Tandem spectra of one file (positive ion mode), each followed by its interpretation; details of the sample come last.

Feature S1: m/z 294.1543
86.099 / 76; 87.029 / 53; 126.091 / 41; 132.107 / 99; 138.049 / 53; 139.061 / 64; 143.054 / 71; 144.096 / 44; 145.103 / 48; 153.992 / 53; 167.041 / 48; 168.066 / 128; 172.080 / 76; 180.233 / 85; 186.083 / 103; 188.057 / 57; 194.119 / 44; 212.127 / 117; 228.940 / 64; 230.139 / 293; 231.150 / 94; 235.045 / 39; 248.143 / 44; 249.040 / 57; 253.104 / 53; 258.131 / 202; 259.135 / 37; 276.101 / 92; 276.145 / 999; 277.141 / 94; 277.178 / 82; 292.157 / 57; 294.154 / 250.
Likely formula C12H23NO7 ([M+H]+, ion C12H24NO7+). RT 0.8 min.

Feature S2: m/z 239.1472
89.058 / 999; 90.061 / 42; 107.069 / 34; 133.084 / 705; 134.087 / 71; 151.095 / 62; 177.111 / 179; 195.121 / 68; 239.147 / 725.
Likely pentaethylene glycol, OCCOCCOCCOCCOCCO or a close isomer (C10H22O6, [M+H]+). Likely class: Organooxygen compounds. RT 2.4 min.
Annotated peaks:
  89.058: C4H9O2+
  151.095: C6H15O4+ (C4H8O2 lost)
  195.121: C8H19O5+ (C2H4O lost)
  239.147: C10H23O6+ (precursor)
Structure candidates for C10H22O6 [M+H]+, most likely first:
  pentaethylene glycol, OCCOCCOCCOCCOCCO (0.45)
  not listed (0.55)

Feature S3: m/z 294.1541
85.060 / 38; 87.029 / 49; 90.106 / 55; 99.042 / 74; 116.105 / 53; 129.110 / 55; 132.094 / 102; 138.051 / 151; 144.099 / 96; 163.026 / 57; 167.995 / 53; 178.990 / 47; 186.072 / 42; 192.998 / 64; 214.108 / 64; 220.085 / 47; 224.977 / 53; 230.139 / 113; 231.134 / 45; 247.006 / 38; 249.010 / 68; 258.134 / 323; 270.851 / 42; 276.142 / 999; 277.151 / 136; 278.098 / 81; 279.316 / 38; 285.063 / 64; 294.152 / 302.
Tentative composition C12H24NO7+. This scan alone may not settle the call. RT 0.8 min.
Annotated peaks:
  116.105: C6H14NO+
  276.142: C12H22NO6+ (H2O lost)
  294.152: C12H24NO7+ (precursor)

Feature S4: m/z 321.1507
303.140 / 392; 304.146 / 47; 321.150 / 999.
Candidate ion formulas, none certain: C18H25O3S+ (74% of fragment height). RT 2.4 min.

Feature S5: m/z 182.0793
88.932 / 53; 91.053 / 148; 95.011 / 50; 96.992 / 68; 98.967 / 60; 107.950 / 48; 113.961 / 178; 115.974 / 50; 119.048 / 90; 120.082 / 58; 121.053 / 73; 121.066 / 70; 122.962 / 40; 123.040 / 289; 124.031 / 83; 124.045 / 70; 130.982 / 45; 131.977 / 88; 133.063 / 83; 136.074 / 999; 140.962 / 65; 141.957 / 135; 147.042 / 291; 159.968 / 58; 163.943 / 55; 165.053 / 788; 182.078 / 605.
Tentative composition C7H13NNaO3+. This scan alone may not settle the call. RT 0.5 min.

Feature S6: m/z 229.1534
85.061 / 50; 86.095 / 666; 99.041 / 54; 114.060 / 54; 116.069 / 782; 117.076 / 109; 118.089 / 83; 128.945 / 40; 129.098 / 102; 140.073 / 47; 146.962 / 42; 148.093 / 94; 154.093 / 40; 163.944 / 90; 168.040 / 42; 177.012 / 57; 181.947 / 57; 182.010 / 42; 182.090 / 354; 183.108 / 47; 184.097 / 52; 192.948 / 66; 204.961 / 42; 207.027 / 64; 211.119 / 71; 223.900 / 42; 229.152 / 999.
Likely formula C11H20N2O3 ([M+H]+, ion C11H21N2O3+). Likely class: Carboxylic acids and derivatives. This scan alone may not settle the call. RT 2.3 min.
Annotated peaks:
  86.095: C5H12N+
  116.069: C5H10NO2+
  229.152: C11H21N2O3+ (precursor)
Structure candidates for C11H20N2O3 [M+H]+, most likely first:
  H-Ile-Pro-OH, CCC(C)C(N)C(=O)N1CCCC1C(=O)O (0.06)
  Leucylproline, CC(C)CC(N)C(=O)N1CCCC1C(=O)O (0.05)
  not listed (0.89)

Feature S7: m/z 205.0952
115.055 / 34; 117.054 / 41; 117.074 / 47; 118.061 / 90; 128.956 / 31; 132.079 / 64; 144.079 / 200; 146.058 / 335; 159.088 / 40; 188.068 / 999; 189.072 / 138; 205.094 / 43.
Fragments with one fitting formula: 144.079 C10H10N+, 132.079 C9H10N+. RT 2.3 min.

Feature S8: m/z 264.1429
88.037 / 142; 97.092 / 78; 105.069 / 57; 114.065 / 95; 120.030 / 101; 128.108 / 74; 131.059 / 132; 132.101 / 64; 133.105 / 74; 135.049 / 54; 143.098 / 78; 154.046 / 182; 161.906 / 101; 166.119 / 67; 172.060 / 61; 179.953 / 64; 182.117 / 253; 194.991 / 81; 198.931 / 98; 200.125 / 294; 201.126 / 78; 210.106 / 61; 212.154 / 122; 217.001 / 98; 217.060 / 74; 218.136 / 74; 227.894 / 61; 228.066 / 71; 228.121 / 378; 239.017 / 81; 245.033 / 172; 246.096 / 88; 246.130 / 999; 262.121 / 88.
Tentative composition C11H22NO6+. RT 0.7 min.
Annotated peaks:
  105.069: C8H9+
  132.101: C6H14NO2+
  200.125: C10H18NO3+ (CH2O2 + H2O lost)
  218.136: C10H20NO4+ (CH2O2 lost)
  228.121: C11H18NO4+ (2 H2O lost)
  246.130: C11H20NO5+ (H2O lost)

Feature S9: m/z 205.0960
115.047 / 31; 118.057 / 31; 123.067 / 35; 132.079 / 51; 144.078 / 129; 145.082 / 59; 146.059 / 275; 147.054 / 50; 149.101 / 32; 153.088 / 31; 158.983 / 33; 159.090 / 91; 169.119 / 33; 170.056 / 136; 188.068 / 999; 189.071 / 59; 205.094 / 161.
Likely Tryptophan, NC(Cc1c[nH]c2ccccc12)C(=O)O (C11H12N2O2, [M+H]+). Likely class: Indoles and derivatives. This scan alone may not settle the call. RT 2.3 min.
Annotated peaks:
  132.079: C9H10N+ (C2H3NO2 lost)
  146.059: C9H8NO+ (C2H5NO lost)
  147.054: C8H7N2O+ (C3H6O lost)
  159.090: C10H11N2+ tryptophan immonium
  188.068: C11H10NO2+ (NH3 lost)
  205.094: C11H13N2O2+ (precursor)
Structure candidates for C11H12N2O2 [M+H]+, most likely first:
  Tryptophan, NC(Cc1c[nH]c2ccccc12)C(=O)O (0.86)
  not listed (0.14)

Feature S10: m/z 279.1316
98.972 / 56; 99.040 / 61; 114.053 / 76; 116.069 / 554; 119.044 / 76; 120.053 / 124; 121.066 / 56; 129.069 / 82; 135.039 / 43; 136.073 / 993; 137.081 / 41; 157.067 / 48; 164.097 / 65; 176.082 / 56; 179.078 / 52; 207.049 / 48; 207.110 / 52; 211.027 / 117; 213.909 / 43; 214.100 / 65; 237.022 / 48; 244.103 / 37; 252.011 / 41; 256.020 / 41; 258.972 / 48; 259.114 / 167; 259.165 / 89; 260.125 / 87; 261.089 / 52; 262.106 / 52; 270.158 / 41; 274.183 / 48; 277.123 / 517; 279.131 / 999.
Fragments with one fitting formula: 129.069 C10H9+, 116.069 C5H10NO2+. RT 2.3 min.

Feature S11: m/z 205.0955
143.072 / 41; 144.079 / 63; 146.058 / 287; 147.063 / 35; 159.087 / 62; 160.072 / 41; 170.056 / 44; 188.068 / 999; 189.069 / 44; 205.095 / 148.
Likely Tryptophan, NC(Cc1c[nH]c2ccccc12)C(=O)O (C11H12N2O2, [M+H]+). Likely class: Indoles and derivatives. This scan alone may not settle the call. RT 2.3 min.
Annotated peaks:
  144.079: C10H10N+ (CH3NO2 lost)
  146.058: C9H8NO+ (C2H5NO lost)
  188.068: C11H10NO2+ (NH3 lost)
  205.095: C11H13N2O2+ (precursor)
Structure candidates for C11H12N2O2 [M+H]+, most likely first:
  Tryptophan, NC(Cc1c[nH]c2ccccc12)C(=O)O (0.86)
  not listed (0.14)

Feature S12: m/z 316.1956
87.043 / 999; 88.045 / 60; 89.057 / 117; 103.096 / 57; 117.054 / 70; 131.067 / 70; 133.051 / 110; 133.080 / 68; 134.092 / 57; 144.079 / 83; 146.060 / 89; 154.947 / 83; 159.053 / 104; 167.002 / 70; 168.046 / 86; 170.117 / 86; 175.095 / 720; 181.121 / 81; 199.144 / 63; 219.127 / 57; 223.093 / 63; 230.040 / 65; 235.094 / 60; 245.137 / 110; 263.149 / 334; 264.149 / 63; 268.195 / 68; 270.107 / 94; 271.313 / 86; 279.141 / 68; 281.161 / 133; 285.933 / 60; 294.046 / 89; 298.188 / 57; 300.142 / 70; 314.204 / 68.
Fragments with one fitting formula: 103.096 C3H11N4+, 87.043 C4H7O2+. RT 2.5 min.

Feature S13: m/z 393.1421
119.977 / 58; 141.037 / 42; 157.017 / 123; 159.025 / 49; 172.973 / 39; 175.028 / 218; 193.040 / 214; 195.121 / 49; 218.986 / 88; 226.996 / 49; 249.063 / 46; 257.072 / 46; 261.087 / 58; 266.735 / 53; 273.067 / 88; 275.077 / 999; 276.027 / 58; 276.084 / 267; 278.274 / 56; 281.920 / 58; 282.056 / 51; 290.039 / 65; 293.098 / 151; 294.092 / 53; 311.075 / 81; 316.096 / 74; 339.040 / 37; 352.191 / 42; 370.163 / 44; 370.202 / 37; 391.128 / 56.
Tentative composition C20H22N2NaO5+. RT 0.9 min.
Annotated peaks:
  159.025: C4H8NaO5+
  249.063: C15H9N2O2+
  276.084: C14H14NO5+
  290.039: C15H9NNaO4+
  293.098: C16H16NNaO3+•
  316.096: C20H14NO3+ (H8NNaO2 lost)
Structure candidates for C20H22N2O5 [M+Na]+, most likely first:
  CCOC(=O)C(=CNc1c[nH]c(C)c1C(=O)c1ccccc1)C(=O)OCC (0.31)
  not listed (0.69)

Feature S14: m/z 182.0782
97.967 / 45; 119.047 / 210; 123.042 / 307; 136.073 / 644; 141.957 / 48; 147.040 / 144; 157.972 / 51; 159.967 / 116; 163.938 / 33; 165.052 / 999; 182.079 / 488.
Tentative composition C7H13NNaO3+. This scan alone may not settle the call. RT 0.6 min.

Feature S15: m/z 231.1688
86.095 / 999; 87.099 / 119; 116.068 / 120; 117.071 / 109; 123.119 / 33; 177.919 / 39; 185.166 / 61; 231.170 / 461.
Likely formula C11H22N2O3 ([M+H]+, ion C11H23N2O3+). This scan alone may not settle the call. RT 2.4 min.
Annotated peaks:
  86.095: C5H12N+
  231.170: C11H23N2O3+ (precursor)
Structure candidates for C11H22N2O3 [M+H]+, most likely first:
  Valylleucine, CC(C)CC(NC(=O)C(N)C(C)C)C(=O)O (0.06)
  ValylIsoleucine, CCC(C)C(NC(=O)C(N)C(C)C)C(=O)O (0.05)
  Leucylvaline, CC(C)CC(N)C(=O)NC(C(=O)O)C(C)C (0.04)
  CCCCNCC(=O)NC(C(=O)O)C(C)C (0.03)
  not listed (0.82)

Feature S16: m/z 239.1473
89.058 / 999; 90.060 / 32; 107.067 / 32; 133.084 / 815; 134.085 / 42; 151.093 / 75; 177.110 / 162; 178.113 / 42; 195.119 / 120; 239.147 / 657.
Likely pentaethylene glycol, OCCOCCOCCOCCOCCO or a close isomer (C10H22O6, [M+H]+). Likely class: Organooxygen compounds. RT 2.4 min.
Annotated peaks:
  89.058: C4H9O2+
  239.147: C10H23O6+ (precursor)
Structure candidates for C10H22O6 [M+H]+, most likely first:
  pentaethylene glycol, OCCOCCOCCOCCOCCO (0.45)
  not listed (0.55)

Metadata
Sample origin: Homo sapiens
MS platform: maXis
Study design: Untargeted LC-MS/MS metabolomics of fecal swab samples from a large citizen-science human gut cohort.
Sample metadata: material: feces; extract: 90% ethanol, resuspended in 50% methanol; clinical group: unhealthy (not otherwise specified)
Study: AmericanGut3K dataset
Repository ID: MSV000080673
